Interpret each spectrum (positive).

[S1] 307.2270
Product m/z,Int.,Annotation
71.0862,18,C5H11+
79.0548,53,C6H7+
81.0705,89,C6H9+
83.0861,23,C6H11+
91.0547,55,C7H7+
93.0703,77,C7H9+
95.0496,24,C6H7O+
95.0860,71,C7H11+
97.0652,19,C6H9O+
105.0702,50,C8H9+
107.0859,57,C8H11+
109.1015,43,C8H13+
111.0807,19,C7H11O+
119.0857,39,C9H11+
121.1013,50,C9H13+
123.1170,17,C9H15+
131.0856,28,C10H11+
133.1012,40,C10H13+
135.1169,37,C10H15+
145.1012,21,C11H13+
147.1169,26,C11H15+
149.1325,22,C11H17+
161.1325,20,C12H17+
195.0223,70,
196.0063,100,
263.0844,51,
277.2161,53,C18H29O2+ (CH2O lost)
291.1951,20,C18H27O3+ (CH4 lost)
Result: The ion is C19H31O3+. (p = 1.00). tR 11.4 min.

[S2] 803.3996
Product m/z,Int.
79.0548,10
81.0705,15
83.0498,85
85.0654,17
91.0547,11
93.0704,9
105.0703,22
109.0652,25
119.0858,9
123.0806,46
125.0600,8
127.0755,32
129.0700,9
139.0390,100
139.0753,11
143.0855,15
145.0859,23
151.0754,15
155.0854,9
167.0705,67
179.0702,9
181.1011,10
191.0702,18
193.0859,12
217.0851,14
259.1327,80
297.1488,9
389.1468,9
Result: By mass alone: 167.0705 C9H11O3+, 155.0854 C12H11+, 145.0859 C7H13O3+, 143.0855 C11H11+, 139.0390 C7H7O3+, 129.0700 C10H9+, 127.0755 C7H11O2+, 125.0600 C7H9O2+, 123.0806 C8H11O+, 119.0858 C9H11+, 109.0652 C7H9O+, 105.0703 C8H9+, 93.0704 C7H9+, 91.0547 C7H7+, 85.0654 C5H9O+, 83.0498 C5H7O+, 81.0705 C6H9+, 79.0548 C6H7+. tR 11.5 min.

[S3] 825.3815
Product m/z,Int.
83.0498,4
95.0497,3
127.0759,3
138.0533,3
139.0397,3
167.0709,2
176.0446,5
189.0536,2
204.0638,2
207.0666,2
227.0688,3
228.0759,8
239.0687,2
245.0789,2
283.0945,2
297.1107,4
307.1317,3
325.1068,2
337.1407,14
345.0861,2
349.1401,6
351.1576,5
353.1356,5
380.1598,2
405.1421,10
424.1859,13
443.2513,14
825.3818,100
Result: By mass alone: 167.0709 C9H11O3+, 139.0397 C7H7O3+, 127.0759 C7H11O2+, 95.0497 C6H7O+. tR 11.2 min.

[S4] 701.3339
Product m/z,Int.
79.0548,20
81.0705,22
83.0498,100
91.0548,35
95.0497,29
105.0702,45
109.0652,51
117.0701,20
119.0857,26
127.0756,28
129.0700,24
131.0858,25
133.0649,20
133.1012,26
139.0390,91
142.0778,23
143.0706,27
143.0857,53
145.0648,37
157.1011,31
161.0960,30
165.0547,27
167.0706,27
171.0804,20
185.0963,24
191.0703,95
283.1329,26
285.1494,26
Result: By mass alone: 171.0804 C12H11O+, 167.0706 C9H11O3+, 161.0960 C11H13O+, 157.1011 C12H13+, 143.0857 C11H11+, 143.0706 C7H11O3+, 139.0390 C7H7O3+, 133.1012 C10H13+, 131.0858 C10H11+, 129.0700 C10H9+, 127.0756 C7H11O2+, 119.0857 C9H11+, 117.0701 C9H9+, 109.0652 C7H9O+, 105.0702 C8H9+, 95.0497 C6H7O+, 91.0548 C7H7+, 83.0498 C5H7O+, 79.0548 C6H7+. Often a marker: 91.0548 (benzyl or tropylium); isomers are possible. tR 11.2 min.

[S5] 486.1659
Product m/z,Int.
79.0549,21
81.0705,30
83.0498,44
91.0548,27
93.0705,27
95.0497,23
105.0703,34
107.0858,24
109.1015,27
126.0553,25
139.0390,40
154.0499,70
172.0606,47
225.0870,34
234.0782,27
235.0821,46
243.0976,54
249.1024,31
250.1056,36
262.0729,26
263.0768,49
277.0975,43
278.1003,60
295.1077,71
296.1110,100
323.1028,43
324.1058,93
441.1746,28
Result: By mass alone: 172.0606 C7H10NO4+, 154.0499 C7H8NO3+, 139.0390 C7H7O3+, 126.0553 C6H8NO2+, 109.1015 C8H13+, 107.0858 C8H11+, 105.0703 C8H9+, 95.0497 C6H7O+, 93.0705 C7H9+, 91.0548 C7H7+. Often a marker: 91.0548 (benzyl or tropylium); isomers are possible. tR 11.5 min.

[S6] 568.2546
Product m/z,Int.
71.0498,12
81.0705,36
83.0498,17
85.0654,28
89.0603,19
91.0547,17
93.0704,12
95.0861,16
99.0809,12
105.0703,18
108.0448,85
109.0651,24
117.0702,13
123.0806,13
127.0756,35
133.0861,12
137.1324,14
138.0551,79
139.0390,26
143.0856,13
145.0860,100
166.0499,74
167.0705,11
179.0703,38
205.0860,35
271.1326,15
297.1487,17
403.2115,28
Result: Ranked ion formulas (unconfirmed): C31H38NO9+ (score 0.72, explains 100%). Under C31H38NO9+: main product ions: 403.2115 C23H31O6+, 297.1487 C19H21O3+, 271.1326 C17H19O3+, 205.0860 C12H13O3+, 179.0703 C10H11O3+, 167.0705 C9H11O3+, 166.0499 C8H8NO3+, 145.0860 C7H13O3+, 143.0856 C11H11+, 139.0390 C7H7O3+, 138.0551 C7H8NO2+, 137.1324 C10H17+, 127.0756 C7H11O2+, 123.0806 C8H11O+, 117.0702 C9H9+, 109.0651 C7H9O+, 108.0448 C6H6NO+, 105.0703 C8H9+, 99.0809 C6H11O+, 95.0861 C7H11+, 93.0704 C7H9+, 91.0547 C7H7+, 85.0654 C5H9O+, 83.0498 C5H7O+, 81.0705 C6H9+, 71.0498 C4H7O+. tR 11.5 min.

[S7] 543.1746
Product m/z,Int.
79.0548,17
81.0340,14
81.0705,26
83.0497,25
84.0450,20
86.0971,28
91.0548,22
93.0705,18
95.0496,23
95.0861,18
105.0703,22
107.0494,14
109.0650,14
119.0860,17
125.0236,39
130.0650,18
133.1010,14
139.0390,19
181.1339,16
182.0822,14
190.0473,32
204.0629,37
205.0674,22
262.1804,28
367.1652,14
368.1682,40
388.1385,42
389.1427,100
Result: By mass alone: 139.0390 C7H7O3+, 133.1010 C10H13+, 130.0650 C9H8N+, 125.0236 C6H5O3+, 119.0860 C9H11+, 109.0650 C7H9O+, 107.0494 C7H7O+, 105.0703 C8H9+, 95.0861 C7H11+, 95.0496 C6H7O+, 93.0705 C7H9+, 91.0548 C7H7+, 86.0971 C5H12N+, 83.0497 C5H7O+, 81.0340 C5H5O+, 79.0548 C6H7+. Often a marker: 130.0650 (indole methylene), 91.0548 (benzyl or tropylium), 86.0971 (leucine or isoleucine immonium); isomers are possible. tR 11.5 min.

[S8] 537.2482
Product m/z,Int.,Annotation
71.0498,14,C4H7O+
83.0497,97,C5H7O+
89.0602,20,
91.0547,12,C7H7+
123.0806,10,C8H11O+
137.0597,70,C8H9O2+
139.0389,100,C7H7O3+
151.0390,28,C8H7O3+
151.0753,19,C9H11O2+
167.0705,38,C9H11O3+
175.0753,11,C11H11O2+
179.0702,11,C10H11O3+
191.0702,26,C11H11O3+
193.0858,11,C11H13O3+
195.0803,10,C14H11O+
197.0961,17,C14H13O+
209.0961,11,C15H13O+
225.0908,17,C15H13O2+
229.1219,14,C15H17O2+
231.1009,33,
239.1065,21,C16H15O2+
252.1143,15,C17H16O2+•
257.1169,11,C16H17O3+
263.1065,12,C18H15O2+
277.1220,26,C19H17O2+
313.1447,10,C19H21O4+
327.1223,16,C19H19O5+
431.1853,17,C27H27O5+
Result: Tentative composition C31H37O8+. (p = 0.83). tR 11.3 min.

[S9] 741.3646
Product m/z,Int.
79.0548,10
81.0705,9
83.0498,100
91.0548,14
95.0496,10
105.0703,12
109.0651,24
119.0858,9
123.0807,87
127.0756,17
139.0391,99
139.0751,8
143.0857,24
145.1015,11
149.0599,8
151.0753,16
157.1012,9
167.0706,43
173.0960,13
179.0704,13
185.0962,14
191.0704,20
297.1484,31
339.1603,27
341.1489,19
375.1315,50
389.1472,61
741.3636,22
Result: By mass alone: 173.0960 C12H13O+, 167.0706 C9H11O3+, 157.1012 C12H13+, 145.1015 C11H13+, 143.0857 C11H11+, 139.0391 C7H7O3+, 127.0756 C7H11O2+, 123.0807 C8H11O+, 119.0858 C9H11+, 109.0651 C7H9O+, 105.0703 C8H9+, 95.0496 C6H7O+, 91.0548 C7H7+, 79.0548 C6H7+. tR 11.5 min.

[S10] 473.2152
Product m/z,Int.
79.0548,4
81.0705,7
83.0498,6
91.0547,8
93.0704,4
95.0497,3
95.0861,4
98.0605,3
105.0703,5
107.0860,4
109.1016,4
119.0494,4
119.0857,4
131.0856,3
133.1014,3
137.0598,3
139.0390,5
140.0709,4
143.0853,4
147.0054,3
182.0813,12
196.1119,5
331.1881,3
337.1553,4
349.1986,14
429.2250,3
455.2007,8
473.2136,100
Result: Mass differences fit CO2 to 429.2250. By mass alone: 143.0853 C11H11+, 140.0709 C7H10NO2+, 139.0390 C7H7O3+, 133.1014 C10H13+, 131.0856 C10H11+, 119.0857 C9H11+, 109.1016 C8H13+, 107.0860 C8H11+, 105.0703 C8H9+, 98.0605 C5H8NO+, 95.0861 C7H11+, 95.0497 C6H7O+, 93.0704 C7H9+, 91.0547 C7H7+, 83.0498 C5H7O+, 81.0705 C6H9+, 79.0548 C6H7+. Often a marker: 91.0547 (benzyl or tropylium); isomers are possible. tR 11.6 min.

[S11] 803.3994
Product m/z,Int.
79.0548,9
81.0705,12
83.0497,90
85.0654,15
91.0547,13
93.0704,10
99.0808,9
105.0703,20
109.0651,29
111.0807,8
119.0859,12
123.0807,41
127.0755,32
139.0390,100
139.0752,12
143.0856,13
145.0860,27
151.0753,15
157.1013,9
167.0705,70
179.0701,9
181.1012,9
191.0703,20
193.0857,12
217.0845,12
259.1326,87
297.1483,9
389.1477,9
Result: By mass alone: 167.0705 C9H11O3+, 157.1013 C12H13+, 145.0860 C7H13O3+, 143.0856 C11H11+, 139.0390 C7H7O3+, 127.0755 C7H11O2+, 123.0807 C8H11O+, 119.0859 C9H11+, 111.0807 C7H11O+, 109.0651 C7H9O+, 105.0703 C8H9+, 99.0808 C6H11O+, 93.0704 C7H9+, 91.0547 C7H7+, 85.0654 C5H9O+, 83.0497 C5H7O+. tR 11.5 min.

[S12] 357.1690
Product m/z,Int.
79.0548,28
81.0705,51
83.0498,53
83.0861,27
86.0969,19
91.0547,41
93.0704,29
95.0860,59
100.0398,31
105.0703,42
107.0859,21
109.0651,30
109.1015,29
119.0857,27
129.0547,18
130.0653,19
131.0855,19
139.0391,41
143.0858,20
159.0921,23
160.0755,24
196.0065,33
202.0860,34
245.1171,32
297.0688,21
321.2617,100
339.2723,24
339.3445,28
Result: By mass alone: 160.0755 C10H10NO+, 159.0921 C10H11N2+, 143.0858 C11H11+, 139.0391 C7H7O3+, 131.0855 C10H11+, 130.0653 C9H8N+, 129.0547 C6H9O3+, 119.0857 C9H11+, 109.1015 C8H13+, 109.0651 C7H9O+, 107.0859 C8H11+, 105.0703 C8H9+, 100.0398 C4H6NO2+, 95.0860 C7H11+, 93.0704 C7H9+, 91.0547 C7H7+, 86.0969 C5H12N+, 83.0861 C6H11+, 83.0498 C5H7O+, 81.0705 C6H9+, 79.0548 C6H7+. Often a marker: 159.0921 (tryptophan immonium), 130.0653 (indole methylene), 91.0547 (benzyl or tropylium); isomers are possible. tR 11.3 min.

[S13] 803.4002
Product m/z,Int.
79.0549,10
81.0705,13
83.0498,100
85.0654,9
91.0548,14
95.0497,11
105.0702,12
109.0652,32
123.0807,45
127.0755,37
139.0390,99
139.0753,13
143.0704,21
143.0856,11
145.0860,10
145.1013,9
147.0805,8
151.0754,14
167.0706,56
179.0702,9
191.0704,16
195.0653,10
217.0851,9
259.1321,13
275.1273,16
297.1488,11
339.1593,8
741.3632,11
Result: By mass alone: 167.0706 C9H11O3+, 145.1013 C11H13+, 145.0860 C7H13O3+, 143.0856 C11H11+, 143.0704 C7H11O3+, 139.0390 C7H7O3+, 127.0755 C7H11O2+, 123.0807 C8H11O+, 109.0652 C7H9O+, 105.0702 C8H9+, 95.0497 C6H7O+, 91.0548 C7H7+, 85.0654 C5H9O+, 81.0705 C6H9+. tR 11.3 min.

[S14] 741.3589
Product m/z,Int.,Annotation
81.0706,10,C6H9+
83.0498,65,C5H7O+
91.0547,12,C7H7+
95.0497,21,C6H7O+
105.0704,12,C8H9+
107.0495,8,C7H7O+
109.0653,15,C7H9O+
119.0858,9,C9H11+
123.0807,45,C8H11O+
125.0601,9,C7H9O2+
127.0754,18,C7H11O2+
128.0622,7,
129.0702,8,C10H9+
139.0390,69,C7H7O3+
143.0856,27,C11H11+
145.0858,11,C7H13O3+
145.1015,8,C11H13+
161.0962,9,C11H13O+
167.0705,27,C9H11O3+
173.0963,8,C12H13O+
179.0703,8,C10H11O3+
185.0963,8,C13H13O+
191.0703,9,C11H11O3+
297.1483,27,C19H21O3+
339.1625,26,C24H21NO+•
375.1315,66,C19H21NO7+•
389.1471,100,C20H23NO7+•
741.3504,13,
Result: Tentative composition C39H53N2O12+. (p = 0.58). tR 11.6 min.
Chance of each structure for C39H52N2O12 [M+H]+: CNCc1c2c(O)c3c(O)c(C)c4c(c3c1O)C(=O)C(C)(OC=CC(OC)C(C)C(OC(C)=O)C(C)C(O)C(C)C(O)C(C)C=CC=C(C)C(=O)N2)O4, p=32%; other, p=68%

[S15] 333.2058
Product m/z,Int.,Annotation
79.0548,54,C6H7+
81.0705,77,C6H9+
91.0548,100,C7H7+
93.0704,71,C7H9+
95.0496,35,C6H7O+
95.0860,61,C7H11+
105.0703,93,C8H9+
107.0859,50,C8H11+
115.0393,52,C5H7O3+
117.0702,38,C9H9+
119.0858,84,C9H11+
121.1014,42,C9H13+
129.0701,34,C10H9+
131.0856,70,C10H11+
133.1013,54,C10H13+
143.0856,31,C11H11+
145.1013,58,C11H13+
147.0804,42,C10H11O+
147.1169,40,C11H15+
148.1119,70,
157.1011,30,C12H13+
159.1168,39,C12H15+
176.1068,39,
185.1327,35,C14H17+
203.1431,64,C14H19O+
275.1641,44,C17H23O3+ (C3H6O lost)
275.2000,38,C18H27O2+ (C2H2O2 lost)
289.1905,36,
Result: C20H29O4+; most likely C20H28O4 as [M+H]+. No structure assigned. (p = 0.84). tR 11.4 min.

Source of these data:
Source given for the study: Streptomyces
Mass spectrometer: Q Exactive
Study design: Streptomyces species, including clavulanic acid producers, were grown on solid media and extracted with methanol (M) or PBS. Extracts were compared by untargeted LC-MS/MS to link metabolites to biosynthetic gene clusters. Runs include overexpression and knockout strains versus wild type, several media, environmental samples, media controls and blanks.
Extract: methanol
Genotype: wild type
Dataset: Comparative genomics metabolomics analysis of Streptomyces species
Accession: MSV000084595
